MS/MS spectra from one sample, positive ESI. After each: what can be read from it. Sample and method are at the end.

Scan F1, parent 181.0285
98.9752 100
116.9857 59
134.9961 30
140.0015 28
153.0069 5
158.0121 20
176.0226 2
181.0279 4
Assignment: Probably not a sample metabolite as such: calcium adduct ion, CaC6H9N2O2+. Eluted at 623 s.

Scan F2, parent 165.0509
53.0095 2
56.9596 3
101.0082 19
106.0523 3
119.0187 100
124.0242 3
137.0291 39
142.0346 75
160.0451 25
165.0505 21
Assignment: Probably not a sample metabolite as such: magnesium adduct ion, MgC6H9N2O2+. Eluted at 625 s.

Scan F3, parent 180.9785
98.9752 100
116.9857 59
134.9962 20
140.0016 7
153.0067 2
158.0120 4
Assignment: Reads as inorganic or metal-containing ion. Eluted at 625 s.

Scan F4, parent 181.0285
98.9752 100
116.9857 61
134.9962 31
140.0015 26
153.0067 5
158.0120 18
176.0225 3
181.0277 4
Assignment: Probably not a sample metabolite as such: calcium adduct ion, CaC6H9N2O2+. Eluted at 628 s.

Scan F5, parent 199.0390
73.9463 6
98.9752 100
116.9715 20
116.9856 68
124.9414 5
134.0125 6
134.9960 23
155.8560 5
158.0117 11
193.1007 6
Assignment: Reads as inorganic or metal-containing ion. Eluted at 629 s.

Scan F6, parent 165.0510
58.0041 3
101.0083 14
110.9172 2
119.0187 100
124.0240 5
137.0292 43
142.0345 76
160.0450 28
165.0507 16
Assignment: Probably not a sample metabolite as such: magnesium adduct ion, MgC6H9N2O2+. Eluted at 630 s.

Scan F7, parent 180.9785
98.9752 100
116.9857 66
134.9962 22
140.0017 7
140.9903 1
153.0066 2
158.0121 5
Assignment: Reads as inorganic or metal-containing ion. Eluted at 630 s.

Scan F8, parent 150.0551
86.9774 6
94.0651 46 C6H8N+ loss of C2O2
122.0598 100 C7H8NO+ loss of CO
145.1923 6
150.0546 78 precursor
Assignment: Ion C8H8NO2+, likely [M+H]+ of C8H7NO2; structure open. Eluted at 632 s.
Possible structures for C8H7NO2 [M+H]+ (probability): 4-Hydroxymandelonitrile, N#CC(O)c1ccc(O)cc1 34%; other 66%

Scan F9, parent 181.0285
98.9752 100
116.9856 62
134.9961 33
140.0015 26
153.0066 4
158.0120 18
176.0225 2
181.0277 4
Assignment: Probably not a sample metabolite as such: calcium adduct ion, CaC6H9N2O2+. Eluted at 633 s.

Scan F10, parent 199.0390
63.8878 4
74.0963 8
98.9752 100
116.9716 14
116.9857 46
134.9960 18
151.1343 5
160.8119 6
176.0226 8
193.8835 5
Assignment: Reads as inorganic or metal-containing ion. Eluted at 634 s.

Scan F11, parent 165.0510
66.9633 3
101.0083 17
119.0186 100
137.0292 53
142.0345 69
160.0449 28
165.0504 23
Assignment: Probably not a sample metabolite as such: magnesium adduct ion, MgC6H9N2O2+. Eluted at 635 s.

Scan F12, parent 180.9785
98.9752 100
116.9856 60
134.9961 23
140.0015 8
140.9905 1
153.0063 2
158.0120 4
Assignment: Reads as inorganic or metal-containing ion. Eluted at 635 s.

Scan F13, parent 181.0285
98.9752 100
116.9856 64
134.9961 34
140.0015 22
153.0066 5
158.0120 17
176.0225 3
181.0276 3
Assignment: Probably not a sample metabolite as such: calcium adduct ion, CaC6H9N2O2+. Eluted at 638 s.

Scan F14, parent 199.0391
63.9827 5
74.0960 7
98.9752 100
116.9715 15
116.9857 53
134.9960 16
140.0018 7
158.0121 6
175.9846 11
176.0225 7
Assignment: Reads as inorganic or metal-containing ion. Eluted at 639 s.

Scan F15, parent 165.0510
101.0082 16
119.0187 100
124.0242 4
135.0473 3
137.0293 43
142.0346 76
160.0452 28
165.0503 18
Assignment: Probably not a sample metabolite as such: magnesium adduct ion, MgC6H9N2O2+. Eluted at 640 s.

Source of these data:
MS platform: Thermo Fusion
Material: metabolite standards
Method: positive ion mode
Run type: standard
Project: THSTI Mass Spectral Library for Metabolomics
Tags: metabolomics, standards
Repository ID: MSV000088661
